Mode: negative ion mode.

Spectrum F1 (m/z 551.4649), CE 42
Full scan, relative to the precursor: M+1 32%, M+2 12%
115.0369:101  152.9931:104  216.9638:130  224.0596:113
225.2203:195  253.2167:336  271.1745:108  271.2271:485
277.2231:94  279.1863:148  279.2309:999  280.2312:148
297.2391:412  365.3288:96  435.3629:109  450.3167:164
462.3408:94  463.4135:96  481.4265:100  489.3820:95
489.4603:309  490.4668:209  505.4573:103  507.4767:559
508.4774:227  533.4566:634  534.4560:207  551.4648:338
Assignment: Best ion formula, uncertain: C34H63O5-. A better scan would help confirm this. Eluted at 10.6 min.

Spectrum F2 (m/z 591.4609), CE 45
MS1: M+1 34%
125.0965:132[C8H13O-]  141.1276:130[C9H17O-]  171.1007:182[C9H15O3-]  185.1189:102
195.1344:107  201.1094:165  249.2175:170  251.2363:299[C17H31O-]
254.8458:85  277.2151:264[C18H29O2-]  278.2144:82  279.2305:450[C18H31O2-]
281.2474:374[C18H33O2-]  293.2115:141[C18H29O3-]  295.2258:587[C18H31O3-]  296.2289:80
297.2404:999[C18H33O3-]  298.2471:104  313.2384:288  315.2522:501[C18H35O4-]
316.2598:83  463.4110:102[C30H55O3-]  531.4746:122  539.4445:124
557.4550:200  575.4637:334  576.4706:141  577.4794:162
Assignment: Best ion formula, uncertain: C36H63O6-. This spectrum alone may not be enough to confirm it. Eluted at 10.6 min.

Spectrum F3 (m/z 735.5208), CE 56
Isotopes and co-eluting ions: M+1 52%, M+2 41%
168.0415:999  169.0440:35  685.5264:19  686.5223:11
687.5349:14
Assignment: A weak lead: SM 34:2;O2, C39H77N2O6P, [M+Cl]-. A better scan would help confirm this. Eluted at 10.6 min.

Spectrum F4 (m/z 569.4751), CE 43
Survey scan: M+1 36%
125.0953:75[C8H13O-]  127.1102:133  171.1017:278[C9H15O3-]  225.1798:79
225.2209:549[C15H29O-]  226.2222:279  249.2175:157  253.2154:180[C16H29O2-]
256.7457:103  271.2253:501[C16H31O3-]  272.2272:333  277.2146:164[C18H29O2-]
279.2303:252[C18H31O2-]  281.2362:84  294.9774:74  295.2239:597[C18H31O3-]
297.2380:300  315.2079:81  315.2531:999[C18H35O4-]  316.2295:136
316.2546:248  511.4483:79  513.4301:88  516.4379:91
525.4838:155[C33H65O4- (loss of CO2)]  551.4707:95  555.4379:238  569.4765:164[C34H65O6- (precursor)]
Assignment: Best ion formula, uncertain: C34H65O6-. Eluted at 10.6 min.

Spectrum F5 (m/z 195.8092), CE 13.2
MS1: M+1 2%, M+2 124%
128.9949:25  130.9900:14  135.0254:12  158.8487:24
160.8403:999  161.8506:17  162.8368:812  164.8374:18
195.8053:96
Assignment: Reads as inorganic or metal-containing ion. Eluted at 10.6 min.

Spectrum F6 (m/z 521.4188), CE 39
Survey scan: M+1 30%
113.0957:123[C7H13O-]  143.0635:130  195.1728:113[C13H23O-]  225.2199:713[C15H29O-]
226.2222:105  243.1941:108[C14H27O3-]  251.1998:165[C16H27O2-]  253.2113:114
253.2523:102[C17H33O-]  255.0219:89  259.9840:98  267.1689:109
267.1934:426[C16H27O3-]  269.2093:134[C16H29O3-]  270.2168:103  271.2271:999[C16H31O3-]
272.2274:167  292.9840:107  294.9918:91  296.9927:107
298.2292:83  337.3132:130  431.4099:85  459.4286:88
462.4697:116  480.4498:82  505.4141:95  505.4619:86
Assignment: Best ion formula, uncertain: C32H57O5-. Eluted at 10.7 min.

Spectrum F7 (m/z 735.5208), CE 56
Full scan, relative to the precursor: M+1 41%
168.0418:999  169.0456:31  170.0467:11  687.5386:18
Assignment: A weak lead: SM 34:2;O2, C39H77N2O6P, [M+Cl]-. A better scan would help confirm this. Eluted at 10.7 min.

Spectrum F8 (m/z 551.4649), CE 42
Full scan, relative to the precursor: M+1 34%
111.9374:101  116.9953:111  153.1283:97  224.0634:124
225.2197:474[C15H29O-]  235.2437:110  253.2145:179[C16H29O2-]  254.2196:99
271.2254:741[C16H31O3-]  272.2310:256  279.2309:999[C18H31O2-]  280.2342:300
281.2430:165  295.2227:124  297.2413:384[C18H33O3-]  298.2404:135
365.3419:219  398.9788:95  489.4592:181  490.4651:245
505.4608:132[C33H61O3- (loss of CH2O2)]  507.4731:325[C33H63O3- (loss of CO2)]  508.4739:95  515.4388:94
533.4531:439[C34H61O4- (loss of H2O)]  534.3984:92  534.4604:152[C34H62O4-•]  551.4674:213[C34H63O5- (precursor)]
Assignment: Best ion formula, uncertain: C34H63O5-. Eluted at 10.7 min.

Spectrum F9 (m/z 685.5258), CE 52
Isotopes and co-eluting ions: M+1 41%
168.0414:999[C4H11NO4P-]  169.0427:32
Assignment: Probably SM 33:2;O2, C38H75N2O6P, as [M-H]-. Eluted at 10.8 min.

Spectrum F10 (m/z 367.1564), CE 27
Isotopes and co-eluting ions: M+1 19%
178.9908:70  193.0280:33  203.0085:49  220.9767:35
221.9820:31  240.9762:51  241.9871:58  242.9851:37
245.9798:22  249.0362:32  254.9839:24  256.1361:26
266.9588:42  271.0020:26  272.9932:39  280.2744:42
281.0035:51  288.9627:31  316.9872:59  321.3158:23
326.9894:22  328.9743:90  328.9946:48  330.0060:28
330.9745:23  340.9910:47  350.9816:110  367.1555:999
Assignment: Best ion formula, uncertain: C19H27O5S-. Eluted at 10.8 min.

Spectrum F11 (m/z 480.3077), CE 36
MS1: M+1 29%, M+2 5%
115.0741:32  133.0382:24  152.9898:57  168.0407:81
168.9909:25  197.1867:26  198.9709:27  207.0972:34
215.0320:21  224.0656:96  242.0469:21  242.0740:22
243.0021:23  255.2301:999[C16H31O2-]  256.1929:54  256.2331:185
264.9883:20  284.2677:22  294.9835:21  321.9834:21
326.9794:36  332.9983:24  367.1506:20  391.1600:31
394.2504:34  443.9773:20  454.9771:28  480.3120:35
Assignment: Ion C23H47NO7P-, likely [M-H]- of C23H48NO7P; structure open. A better scan would help confirm this. Eluted at 10.8 min.
Ranked candidates for C23H48NO7P [M-H]-: CCCCCCCCCCCCCCCC(=O)OCC(O)COP(=O)(O)OCCN(C)C, p=18%; CCCCCCCCCCCCCCCC(=O)OC(COCC)COP(=O)(O)OCCN, p=4%; something else, p=78%

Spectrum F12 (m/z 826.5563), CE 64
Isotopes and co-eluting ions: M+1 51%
151.1254:46  152.9964:75  164.0701:45[C9H10NO2-]  168.0420:332[C4H11NO4P-]
175.0737:41  205.1983:75  224.0668:67[C7H15NO5P-]  230.9900:43[C4H8O9P-]
239.2372:50[C16H31O-]  255.1830:75  255.2300:999[C16H31O2-]  256.1971:43
256.2337:237  259.2427:65  265.2314:51  279.2311:934[C18H31O2-]
280.2333:238  281.2453:102[C18H33O2-]  282.2513:73  284.9968:42
303.2292:470[C20H31O2-]  304.2332:190  305.2427:136  306.2485:42
391.2134:42  492.3462:55  510.9932:64  576.9377:60
Assignment: Probably PC 36:4, C44H80NO8P, as [M+HCOO]-. Eluted at 11.0 min.

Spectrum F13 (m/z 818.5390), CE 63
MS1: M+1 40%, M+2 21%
139.1121:34  152.9918:49  168.0141:43  168.0423:294
224.0675:270  241.0027:40  255.2298:999[C16H31O2-]  256.2342:182
257.1979:54  259.2391:66  279.1639:35  279.2304:951[C18H31O2-]
280.2323:215  280.2643:40  281.1949:49  281.2470:497[C18H33O2-]
282.2470:91  284.2694:29  286.2255:35  303.1971:56
303.2295:338[C20H31O2-]  304.2004:38  304.2338:92  305.2426:523
306.2506:91  307.2429:53  307.2570:45  424.0458:35
Assignment: Best ion formula, uncertain: C44H82ClNO8P-. Eluted at 11.0 min.

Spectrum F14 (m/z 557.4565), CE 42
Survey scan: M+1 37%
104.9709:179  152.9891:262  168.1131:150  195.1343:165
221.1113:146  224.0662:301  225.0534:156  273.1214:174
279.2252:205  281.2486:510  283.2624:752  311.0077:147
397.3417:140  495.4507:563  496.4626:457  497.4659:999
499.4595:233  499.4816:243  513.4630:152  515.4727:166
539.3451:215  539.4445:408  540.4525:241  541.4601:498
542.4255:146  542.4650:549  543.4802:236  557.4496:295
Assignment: Mass differences fit H2O to 539.4445. Tentative formulas, best first: C36H61O4- (score 0.62, explains 44%). Top candidate: [M-H]- of C36H62O4. Assuming C36H61O4-: fragment formulas: 539.4445 C36H59O3-, 513.4630 C35H61O2-, 495.4507 C35H59O-, 283.2624 C18H35O2-. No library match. Eluted at 11.1 min.

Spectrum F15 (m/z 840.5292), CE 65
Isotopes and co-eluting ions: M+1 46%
118.9839:35  121.0984:33  135.1147:46  151.1485:31
161.1311:38  168.0418:363[C4H11NO4P-]  168.1129:30  224.0650:182
235.1954:42  242.0717:30  255.2304:999[C16H31O2-]  256.2338:165
257.2367:40  259.2395:52[C19H31-]  269.2462:28  279.2307:317[C18H31O2-]
280.2340:28  281.2455:342[C18H33O2-]  283.2409:101[C21H31-]  283.2603:82[C18H35O2-]
285.2654:29  303.2299:305[C20H31O2-]  304.2322:59  305.2484:74
327.2335:115  328.2352:47  329.2471:60[C22H33O2-]  491.9672:40
Assignment: Best ion formula, uncertain: C45H79NO11P-. Eluted at 11.1 min.

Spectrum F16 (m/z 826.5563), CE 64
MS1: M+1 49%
142.9886:52[C5H4O3P-]  152.9946:58[C3H6O5P-]  168.0414:614[C4H11NO4P-]  224.0634:111
225.0746:80[C11H13O5-]  255.2302:999[C16H31O2-]  256.2332:195  259.2422:93[C19H31-]
265.2462:67  267.9749:51  269.2494:52  279.2303:727[C18H31O2-]
280.2350:97  281.2431:210  283.2531:65  285.2207:55[C20H29O-]
286.2224:49  303.2310:893[C20H31O2-]  304.2358:143  305.2454:338[C20H33O2-]
306.2332:68  306.2519:72  307.2615:68[C20H35O2-]  309.2399:49[C19H33O3-]
399.9601:50  453.9891:55  474.3193:57[C28H44NO5-]  492.3492:98
Assignment: Probably PC 36:4, C44H80NO8P, as [M+HCOO]-. Eluted at 11.2 min.

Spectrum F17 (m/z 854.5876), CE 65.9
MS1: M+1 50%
113.0246:63  122.9827:56  134.9818:67  149.0604:73[C9H9O2-]
152.9934:215  168.0414:910[C4H11NO4P-]  224.0685:84  241.0063:326
242.0748:60  255.2059:163  255.2301:730[C16H31O2-]  256.2292:91
259.2428:136  269.2409:67  279.2270:236  281.2424:117
282.2533:88  283.2623:999[C18H35O2-]  284.2613:247  303.2284:593
304.2123:64  304.2395:66  305.1913:81  305.2428:423
306.2442:70  307.0547:56[C11H16O8P-]  315.0370:71  331.2550:71
Assignment: A weak lead: PC 38:4, C46H84NO8P, [M+HCOO]-. Eluted at 11.4 min.

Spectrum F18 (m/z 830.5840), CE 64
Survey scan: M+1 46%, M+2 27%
144.9870:30  152.9949:48[C3H6O5P-]  168.0410:999[C4H11NO4P-]  224.0641:30
227.0690:28  241.0061:38  255.1976:35  255.2288:66
270.2509:38  279.2304:836[C18H31O2-]  280.2339:178  281.2453:156[C18H33O2-]
282.2484:41  283.2360:54  283.2629:333[C18H35O2-]  284.2627:104
303.1936:27  303.2275:157  304.2347:56  305.2476:102[C20H33O2-]
307.2242:26  307.2602:71[C20H35O2-]  331.2612:65[C22H35O2-]  375.2769:40
492.3421:30  494.3604:34  577.0040:35  783.6399:40
Assignment: Probably PC 36:2, C44H84NO8P, as [M+HCOO]-. Eluted at 11.6 min.

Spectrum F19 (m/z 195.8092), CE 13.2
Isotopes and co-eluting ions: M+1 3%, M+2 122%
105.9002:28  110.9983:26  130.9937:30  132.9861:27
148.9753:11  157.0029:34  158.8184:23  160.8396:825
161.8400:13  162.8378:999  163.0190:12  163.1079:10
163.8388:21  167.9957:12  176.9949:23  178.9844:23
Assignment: Reads as inorganic or metal-containing ion. Eluted at 11.8 min.

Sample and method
Source: Homo sapiens
Mass spectrometer: Agilent 6550 QTOF
Method: RPLC negative mode
Material: follicular fluid
Sample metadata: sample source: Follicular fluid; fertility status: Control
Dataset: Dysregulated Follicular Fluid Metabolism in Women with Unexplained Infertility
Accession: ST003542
